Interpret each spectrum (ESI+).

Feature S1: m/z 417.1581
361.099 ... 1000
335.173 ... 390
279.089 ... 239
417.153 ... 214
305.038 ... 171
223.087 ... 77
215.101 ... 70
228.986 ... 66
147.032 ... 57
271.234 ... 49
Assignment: Tentative composition C19H31O6P2+. A better scan would help confirm this. tR 12.6 min.

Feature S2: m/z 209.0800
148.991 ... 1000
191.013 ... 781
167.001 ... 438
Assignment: Probably not a sample metabolite as such: calcium adduct ion, CaC5H17N2O4+. A better scan would help confirm this. (p = 0.73). tR 12.6 min.

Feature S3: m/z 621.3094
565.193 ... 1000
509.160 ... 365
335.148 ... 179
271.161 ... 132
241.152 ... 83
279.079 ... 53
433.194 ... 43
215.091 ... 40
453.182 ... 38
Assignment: Ion formula C33H51O7P2+; adduct and structure open. A better scan would help confirm this. Much of the strong signal is not assigned to this ion. tR 12.7 min.

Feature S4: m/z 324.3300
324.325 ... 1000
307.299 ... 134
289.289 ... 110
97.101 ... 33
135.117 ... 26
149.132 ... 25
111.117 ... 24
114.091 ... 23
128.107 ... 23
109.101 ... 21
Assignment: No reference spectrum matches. No formula scored well. By mass alone: 114.091 C6H12NO+, 111.117 C8H15+, 109.101 C8H13+, 97.101 C7H13+. tR 12.7 min.

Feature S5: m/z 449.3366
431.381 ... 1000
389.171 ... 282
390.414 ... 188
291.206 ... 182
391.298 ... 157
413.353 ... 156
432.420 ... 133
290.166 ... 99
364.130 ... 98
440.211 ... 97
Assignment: Tentative composition C26H45N2O4+. A better scan would help confirm this. Much of the strong signal is not assigned to this ion. tR 12.8 min.

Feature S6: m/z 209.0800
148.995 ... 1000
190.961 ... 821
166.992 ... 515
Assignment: Tentative composition C11H13O4+. Much of the strong signal is not assigned to this ion. tR 12.8 min.

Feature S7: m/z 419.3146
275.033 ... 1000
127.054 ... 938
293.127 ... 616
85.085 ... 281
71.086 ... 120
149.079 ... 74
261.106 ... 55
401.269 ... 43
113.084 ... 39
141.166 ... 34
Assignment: Ion formula C26H43O4+; adduct and structure open. A better scan would help confirm this. Much of the strong signal is not assigned to this ion. tR 12.8 min.

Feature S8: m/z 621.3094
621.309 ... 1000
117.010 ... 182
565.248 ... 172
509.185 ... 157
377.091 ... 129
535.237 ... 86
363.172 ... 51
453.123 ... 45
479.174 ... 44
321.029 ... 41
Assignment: Likely formula C33H50O7P2 ([M+H]+, ion C33H51O7P2+). A better scan would help confirm this. (p = 0.84). tR 12.8 min.
Possible structures for C33H50O7P2 [M+H]+ (probability): CC(C)(C)c1ccc(OP2OCC3(CO2)COP(=O)(Oc2ccc(C(C)(C)C)cc2C(C)(C)C)OC3)c(C(C)(C)C)c1: 0.29 | CC(C)(C)c1ccc(OP2(=O)OCC3(CO2)COP(=O)(c2ccc(C(C)(C)C)cc2C(C)(C)C)OC3)c(C(C)(C)C)c1 (in silico): 0.03 | not listed: 0.68
Assigned peaks: 621.309: precursor | 565.248: C29H43O7P2+ | 535.237: C28H41O6P2+ | 509.185: C25H35O7P2+ | 479.174: C24H33O6P2+ | 453.123: C21H27O7P2+ | 377.091: C15H23O7P2+ | 363.172: C20H28O4P+ | 321.029: C11H15O7P2+

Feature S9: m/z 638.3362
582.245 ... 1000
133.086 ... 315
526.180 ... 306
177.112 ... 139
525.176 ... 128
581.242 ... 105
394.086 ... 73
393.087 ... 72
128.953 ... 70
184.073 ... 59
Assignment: Tentative composition C33H54NO7P2+. Another ion of the same compound would help confirm this. Much of the strong signal is not assigned to this ion. tR 12.9 min.

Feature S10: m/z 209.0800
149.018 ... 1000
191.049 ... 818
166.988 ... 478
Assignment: Tentative composition C11H13O4+. Much of the strong signal is not assigned to this ion. tR 13.0 min.

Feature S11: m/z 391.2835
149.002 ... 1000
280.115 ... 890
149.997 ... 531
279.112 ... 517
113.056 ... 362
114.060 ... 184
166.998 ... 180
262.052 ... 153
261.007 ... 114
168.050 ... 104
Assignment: Tentative composition C24H39O4+. A better scan would help confirm this. Much of the strong signal is not assigned to this ion. tR 13.0 min.

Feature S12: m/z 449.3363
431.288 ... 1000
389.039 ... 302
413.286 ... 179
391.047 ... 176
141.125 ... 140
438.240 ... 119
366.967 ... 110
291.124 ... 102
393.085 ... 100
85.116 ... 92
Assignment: Tentative composition C26H45N2O4+. A better scan would help confirm this. Much of the strong signal is not assigned to this ion. tR 13.0 min.

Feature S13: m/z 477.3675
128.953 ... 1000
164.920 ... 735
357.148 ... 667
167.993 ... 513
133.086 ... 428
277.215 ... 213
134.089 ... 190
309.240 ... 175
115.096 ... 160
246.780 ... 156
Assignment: Tentative composition C28H49N2O4+. A better scan would help confirm this. tR 13.1 min.

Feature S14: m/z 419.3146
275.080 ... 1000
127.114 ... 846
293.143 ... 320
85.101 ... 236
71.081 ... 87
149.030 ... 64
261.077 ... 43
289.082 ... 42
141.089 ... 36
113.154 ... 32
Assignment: Tentative composition C26H43O4+. A better scan would help confirm this. Much of the strong signal is not assigned to this ion. tR 13.1 min.

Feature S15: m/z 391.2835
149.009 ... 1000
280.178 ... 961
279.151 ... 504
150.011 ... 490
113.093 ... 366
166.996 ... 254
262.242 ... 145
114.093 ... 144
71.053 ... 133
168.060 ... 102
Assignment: Tentative composition C24H39O4+. A better scan would help confirm this. Much of the strong signal is not assigned to this ion. tR 13.2 min.

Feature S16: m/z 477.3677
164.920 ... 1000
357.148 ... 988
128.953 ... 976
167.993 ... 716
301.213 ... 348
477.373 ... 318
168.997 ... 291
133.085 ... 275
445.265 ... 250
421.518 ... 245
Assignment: Tentative composition C28H49N2O4+. A better scan would help confirm this. tR 13.3 min.

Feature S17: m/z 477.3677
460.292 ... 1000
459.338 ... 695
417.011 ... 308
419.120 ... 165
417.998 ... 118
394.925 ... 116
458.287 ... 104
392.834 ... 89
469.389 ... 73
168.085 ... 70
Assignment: Tentative composition C28H49N2O4+. A better scan would help confirm this. Much of the strong signal is not assigned to this ion. tR 13.3 min.

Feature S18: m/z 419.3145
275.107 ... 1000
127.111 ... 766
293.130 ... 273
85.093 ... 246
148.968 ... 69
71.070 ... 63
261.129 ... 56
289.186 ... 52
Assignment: Ion formula C26H43O4+; adduct and structure open. A better scan would help confirm this. Much of the strong signal is not assigned to this ion. tR 13.4 min.

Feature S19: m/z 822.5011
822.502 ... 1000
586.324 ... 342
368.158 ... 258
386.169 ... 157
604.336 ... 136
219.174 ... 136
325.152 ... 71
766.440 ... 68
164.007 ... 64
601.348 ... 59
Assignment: Likely formula C48H69N3O7 ([M+Na]+, ion C48H69N3NaO7+). (p = 0.89). tR 13.4 min.
Possible structures for C48H69N3O7 [M+Na]+ (probability): CC(C)(C)c1cc(Cn2c(=O)n(Cc3cc(C(C)(C)C)c(O)c(C(C)(C)C)c3)c(=O)n(Cc3cc(C(C)(C)C)c(O)c(C(C)(C)CO)c3)c2=O)cc(C(C)(C)C)c1O (in silico): 0.07 | CC(C)(C)c1cc(Cn2c(=O)n(Cc3cc(C(C)(C)C)c(O)c(C(C)(C)C)c3)c(=O)n(C(O)c3cc(C(C)(C)C)c(O)c(C(C)(C)C)c3)c2=O)cc(C(C)(C)C)c1O (in silico): 0.04 | CC(C)(C)c1cc(Cn2c(=O)n(Cc3cc(C(C)(C)C)c(O)c(C(C)(C)C)c3)c(=O)n(Cc3cc(C(C)(C)C)c(O)c(C(C)(C)C)c3O)c2=O)cc(C(C)(C)C)c1O (in silico): 0.04 | not listed: 0.85
Assigned peaks: 822.502: precursor | 766.440: C44H61N3NaO7+ | 601.348: C36H50NaO6+ | 368.158: C18H23N3NaO4+ | 325.152: C17H22N2NaO3+ | 219.174: C15H23O+ | 164.007: C4H3N3NaO3+

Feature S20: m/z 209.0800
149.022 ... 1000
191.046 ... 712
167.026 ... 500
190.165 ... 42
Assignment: Tentative composition C11H13O4+. A better scan would help confirm this. Much of the strong signal is not assigned to this ion. tR 13.5 min.

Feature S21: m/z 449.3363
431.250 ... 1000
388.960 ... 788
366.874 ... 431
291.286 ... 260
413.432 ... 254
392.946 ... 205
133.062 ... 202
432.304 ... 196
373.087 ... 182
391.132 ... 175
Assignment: Tentative composition C26H45N2O4+. A better scan would help confirm this. Much of the strong signal is not assigned to this ion. tR 13.5 min.

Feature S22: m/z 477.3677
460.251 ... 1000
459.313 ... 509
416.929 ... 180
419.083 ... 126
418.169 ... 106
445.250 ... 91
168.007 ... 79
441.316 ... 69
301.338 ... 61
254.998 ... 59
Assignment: Tentative composition C28H49N2O4+. A better scan would help confirm this. Much of the strong signal is not assigned to this ion. tR 13.5 min.

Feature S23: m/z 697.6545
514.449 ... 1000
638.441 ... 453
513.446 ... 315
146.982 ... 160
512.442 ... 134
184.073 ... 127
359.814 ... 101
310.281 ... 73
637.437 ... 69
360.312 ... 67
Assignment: Ion formula C44H86N2NaO2+; adduct and structure open. Another ion of the same compound would help confirm this. tR 13.8 min.

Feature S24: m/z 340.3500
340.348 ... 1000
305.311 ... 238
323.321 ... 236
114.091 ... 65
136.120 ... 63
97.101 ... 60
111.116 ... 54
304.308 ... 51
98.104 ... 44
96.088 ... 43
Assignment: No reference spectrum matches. No formula scored well. By mass alone: 114.091 C6H12NO+, 111.116 C8H15+, 97.101 C7H13+. tR 13.9 min.

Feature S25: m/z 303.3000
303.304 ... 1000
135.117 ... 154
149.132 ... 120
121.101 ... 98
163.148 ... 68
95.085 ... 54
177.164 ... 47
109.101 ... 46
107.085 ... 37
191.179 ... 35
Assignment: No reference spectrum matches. Ranked ion formulas (unconfirmed): C17H39N2O2+ (score 0.13, explains 70%). By mass alone: 95.085 C7H11+. tR 13.9 min.

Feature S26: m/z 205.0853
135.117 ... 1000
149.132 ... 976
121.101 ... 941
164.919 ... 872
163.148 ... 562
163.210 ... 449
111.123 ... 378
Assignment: Ion formula C12H13O3+; adduct and structure open. A better scan would help confirm this. tR 14.0 min.

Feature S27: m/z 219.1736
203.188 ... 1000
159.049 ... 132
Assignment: Tentative composition C15H23O+. A better scan would help confirm this. Much of the strong signal is not assigned to this ion. tR 14.1 min.

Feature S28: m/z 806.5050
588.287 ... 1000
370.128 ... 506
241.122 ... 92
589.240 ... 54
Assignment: Tentative composition C48H69N3NaO6+. A better scan would help confirm this. tR 14.1 min.

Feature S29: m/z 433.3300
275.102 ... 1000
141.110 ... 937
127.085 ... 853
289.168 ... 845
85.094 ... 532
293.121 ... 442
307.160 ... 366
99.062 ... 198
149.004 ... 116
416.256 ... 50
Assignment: Tentative composition C27H45O4+. A better scan would help confirm this. Much of the strong signal is not assigned to this ion. tR 14.2 min.

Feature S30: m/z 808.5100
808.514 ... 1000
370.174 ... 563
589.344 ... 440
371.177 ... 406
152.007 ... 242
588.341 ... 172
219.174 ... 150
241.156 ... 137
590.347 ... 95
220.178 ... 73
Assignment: Tentative composition C48H69N3NaO6+. What was isolated is the M+2 isotope of that ion. (p = 0.54). tR 14.2 min.

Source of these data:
Instrument: LTQ Velos ETD
Run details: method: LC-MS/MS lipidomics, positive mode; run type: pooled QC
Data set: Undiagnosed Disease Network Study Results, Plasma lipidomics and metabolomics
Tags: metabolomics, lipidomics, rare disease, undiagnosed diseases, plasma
